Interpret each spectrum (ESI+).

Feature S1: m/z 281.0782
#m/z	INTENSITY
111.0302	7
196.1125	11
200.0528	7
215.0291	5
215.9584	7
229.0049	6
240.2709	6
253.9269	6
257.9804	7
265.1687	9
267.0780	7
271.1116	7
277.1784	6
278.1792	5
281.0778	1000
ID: Ion formula probably C15H14NaO4+. A better scan would help confirm this. It comes off at 347 s.

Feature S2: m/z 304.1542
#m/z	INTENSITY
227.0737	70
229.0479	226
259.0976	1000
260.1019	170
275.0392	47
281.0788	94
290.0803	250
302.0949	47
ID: Ion formula probably C17H22NO4+. It comes off at 347 s.
Peak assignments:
- 259.0976 C15H15O4+

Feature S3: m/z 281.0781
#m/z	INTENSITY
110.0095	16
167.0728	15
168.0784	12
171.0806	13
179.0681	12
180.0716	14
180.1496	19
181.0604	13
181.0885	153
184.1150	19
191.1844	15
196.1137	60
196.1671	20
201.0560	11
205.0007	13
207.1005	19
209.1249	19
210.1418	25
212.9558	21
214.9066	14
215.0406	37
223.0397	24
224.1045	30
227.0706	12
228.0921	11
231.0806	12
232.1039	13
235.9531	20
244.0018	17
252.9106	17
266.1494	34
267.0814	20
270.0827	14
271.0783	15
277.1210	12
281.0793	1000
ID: Ion formula probably C15H14NaO4+. A better scan would help confirm this. It comes off at 348 s.

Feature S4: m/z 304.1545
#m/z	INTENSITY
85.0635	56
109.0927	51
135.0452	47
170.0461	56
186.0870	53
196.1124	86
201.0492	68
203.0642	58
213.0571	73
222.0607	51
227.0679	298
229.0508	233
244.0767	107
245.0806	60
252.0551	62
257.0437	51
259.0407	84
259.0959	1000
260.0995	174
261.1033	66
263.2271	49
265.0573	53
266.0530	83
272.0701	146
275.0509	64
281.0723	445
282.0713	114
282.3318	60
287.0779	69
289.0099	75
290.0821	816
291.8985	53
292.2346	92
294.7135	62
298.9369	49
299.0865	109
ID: Ion formula probably C17H22NO4+. A better scan would help confirm this. Much of the strong signal is not assigned to this ion. It comes off at 348 s.

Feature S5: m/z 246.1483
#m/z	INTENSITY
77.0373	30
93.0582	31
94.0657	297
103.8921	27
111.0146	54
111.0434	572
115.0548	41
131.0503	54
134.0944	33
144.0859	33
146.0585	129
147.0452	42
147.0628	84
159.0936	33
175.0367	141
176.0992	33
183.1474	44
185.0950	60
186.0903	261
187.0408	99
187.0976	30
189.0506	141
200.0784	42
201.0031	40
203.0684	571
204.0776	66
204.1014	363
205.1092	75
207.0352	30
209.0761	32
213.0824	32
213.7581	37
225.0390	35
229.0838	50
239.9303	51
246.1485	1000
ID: Ion formula probably C15H20NO2+. It comes off at 349 s.
Peak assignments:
- 246.1485 C15H20NO2+ (precursor)
- 204.1014 C12H14NO2+
- 186.0903 C12H12NO+
- 185.0950 C13H13O+
- 147.0452 C9H7O2+
- 146.0585 C9H8NO+
- 131.0503 C9H7O+
- 115.0548 C9H7+
- 111.0434 C6H7O2+
- 94.0657 C6H8N+
- 77.0373 C6H5+

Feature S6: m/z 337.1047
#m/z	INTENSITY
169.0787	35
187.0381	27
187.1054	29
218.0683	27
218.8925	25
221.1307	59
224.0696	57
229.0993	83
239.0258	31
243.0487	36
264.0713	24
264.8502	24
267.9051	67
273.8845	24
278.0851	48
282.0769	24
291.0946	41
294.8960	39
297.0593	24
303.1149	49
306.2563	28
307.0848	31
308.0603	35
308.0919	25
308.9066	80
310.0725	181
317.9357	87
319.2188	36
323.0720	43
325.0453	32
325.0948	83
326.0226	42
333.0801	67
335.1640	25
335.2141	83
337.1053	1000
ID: Ion formula probably C18H18NaO5+. This ion alone may not settle the call. It comes off at 357 s.

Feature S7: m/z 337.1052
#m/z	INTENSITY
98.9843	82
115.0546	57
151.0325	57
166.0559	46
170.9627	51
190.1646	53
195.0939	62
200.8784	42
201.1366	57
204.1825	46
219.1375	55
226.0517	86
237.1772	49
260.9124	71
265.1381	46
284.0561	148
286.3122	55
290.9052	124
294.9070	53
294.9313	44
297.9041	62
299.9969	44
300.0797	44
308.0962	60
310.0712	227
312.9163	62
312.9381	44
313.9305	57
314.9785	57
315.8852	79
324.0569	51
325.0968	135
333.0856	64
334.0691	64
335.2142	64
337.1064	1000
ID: Ion formula probably C18H18NaO5+. This ion alone may not settle the call. It comes off at 358 s.

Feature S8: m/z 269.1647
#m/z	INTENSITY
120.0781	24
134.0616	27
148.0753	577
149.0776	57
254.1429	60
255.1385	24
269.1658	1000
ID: Tentatively Michler`s ketone, CN(C)c1ccc(C(=O)c2ccc(N(C)C)cc2)cc1 or a related isomer (C17H20N2O, [M+H]+). Likely class: Benzene and substituted derivatives. A better scan would help confirm this. It comes off at 359 s.
Candidates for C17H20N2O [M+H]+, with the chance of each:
- 0.35 Michler`s ketone, CN(C)c1ccc(C(=O)c2ccc(N(C)C)cc2)cc1
- 0.65 not listed
Peak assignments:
- 269.1658 C17H21N2O+ (precursor)
- 148.0753 C9H10NO+

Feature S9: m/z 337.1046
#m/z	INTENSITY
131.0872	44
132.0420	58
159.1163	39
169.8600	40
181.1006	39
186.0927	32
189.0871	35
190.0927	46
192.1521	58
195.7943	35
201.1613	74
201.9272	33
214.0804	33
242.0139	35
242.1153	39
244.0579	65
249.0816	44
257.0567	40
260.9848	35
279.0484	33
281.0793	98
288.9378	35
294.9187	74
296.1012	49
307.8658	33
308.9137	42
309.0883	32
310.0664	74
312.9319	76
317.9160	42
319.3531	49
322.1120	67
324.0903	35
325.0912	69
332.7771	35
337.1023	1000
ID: Ion formula probably C18H18NaO5+. This ion alone may not settle the call. It comes off at 359 s.

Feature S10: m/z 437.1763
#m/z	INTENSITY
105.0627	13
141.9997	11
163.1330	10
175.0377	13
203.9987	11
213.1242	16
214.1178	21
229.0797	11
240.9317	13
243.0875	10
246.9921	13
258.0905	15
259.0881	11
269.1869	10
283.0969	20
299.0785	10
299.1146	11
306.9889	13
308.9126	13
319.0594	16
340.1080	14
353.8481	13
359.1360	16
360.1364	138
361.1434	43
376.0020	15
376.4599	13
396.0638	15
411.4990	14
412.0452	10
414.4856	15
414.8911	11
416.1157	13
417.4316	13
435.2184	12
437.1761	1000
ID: Ion formula probably C30H21N4+. A better scan would help confirm this. It comes off at 360 s.
Peak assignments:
- 437.1761 C30H21N4+ (precursor)
- 361.1434 C24H17N4+
- 283.0969 C18H11N4+

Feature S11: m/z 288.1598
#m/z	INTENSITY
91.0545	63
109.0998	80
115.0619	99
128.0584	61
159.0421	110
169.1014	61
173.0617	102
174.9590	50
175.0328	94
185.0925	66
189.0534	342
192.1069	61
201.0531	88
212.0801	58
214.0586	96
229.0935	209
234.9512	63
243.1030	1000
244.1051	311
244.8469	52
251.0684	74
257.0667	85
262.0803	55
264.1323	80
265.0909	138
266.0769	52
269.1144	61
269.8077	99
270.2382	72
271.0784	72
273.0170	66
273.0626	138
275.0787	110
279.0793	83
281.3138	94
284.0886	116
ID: Ion formula probably C17H22NO3+. It comes off at 362 s.
Peak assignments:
- 243.1030 C15H15O3+
- 201.0531 C12H9O3+
- 189.0534 C11H9O3+
- 169.1014 C13H13+
- 109.0998 C8H13+
- 91.0545 C7H7+

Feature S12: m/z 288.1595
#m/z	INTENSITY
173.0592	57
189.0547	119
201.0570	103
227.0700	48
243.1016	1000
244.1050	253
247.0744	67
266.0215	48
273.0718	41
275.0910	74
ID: Composition C17H22NO3+; not identified further. A better scan would help confirm this. It comes off at 362 s.
Peak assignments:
- 243.1016 C15H15O3+
- 189.0547 C11H9O3+
- 173.0592 C11H9O2+

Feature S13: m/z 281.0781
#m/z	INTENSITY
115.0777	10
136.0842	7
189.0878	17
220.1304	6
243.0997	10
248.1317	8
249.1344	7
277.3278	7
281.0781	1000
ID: Ion formula probably C15H14NaO4+. It comes off at 366 s.

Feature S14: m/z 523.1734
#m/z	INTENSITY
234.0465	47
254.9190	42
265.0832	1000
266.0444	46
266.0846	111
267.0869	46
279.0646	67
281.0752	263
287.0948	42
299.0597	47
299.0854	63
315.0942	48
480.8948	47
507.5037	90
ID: Formula candidates: C20H31N2O14+, score 0.19. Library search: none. It comes off at 370 s.

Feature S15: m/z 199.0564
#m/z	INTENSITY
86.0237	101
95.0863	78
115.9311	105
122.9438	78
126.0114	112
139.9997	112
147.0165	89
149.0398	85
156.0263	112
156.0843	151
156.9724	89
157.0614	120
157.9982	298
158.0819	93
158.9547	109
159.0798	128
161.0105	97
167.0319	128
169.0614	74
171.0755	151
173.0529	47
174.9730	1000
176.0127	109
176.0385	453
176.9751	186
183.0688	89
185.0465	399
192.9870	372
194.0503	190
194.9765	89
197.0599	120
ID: No formula scored well. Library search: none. It comes off at 370 s.

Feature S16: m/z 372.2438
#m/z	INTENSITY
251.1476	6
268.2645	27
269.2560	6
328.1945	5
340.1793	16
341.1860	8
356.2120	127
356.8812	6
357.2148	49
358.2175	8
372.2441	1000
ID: Composition C25H30N3+; not identified further. A better scan would help confirm this. It comes off at 373 s.
Peak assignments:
- 372.2441 C25H30N3+ (precursor)
- 356.2120 C24H26N3+

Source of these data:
Sample origin: Citrus sinensis
Instrument: maXis 4G
Preparation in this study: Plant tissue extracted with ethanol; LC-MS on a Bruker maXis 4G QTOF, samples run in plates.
Health: Survivor
Genotype: rootstock: Sour Orange
Material: Roots
Hlb disease rating: 1.5
Strain: Parson Brown
Dataset: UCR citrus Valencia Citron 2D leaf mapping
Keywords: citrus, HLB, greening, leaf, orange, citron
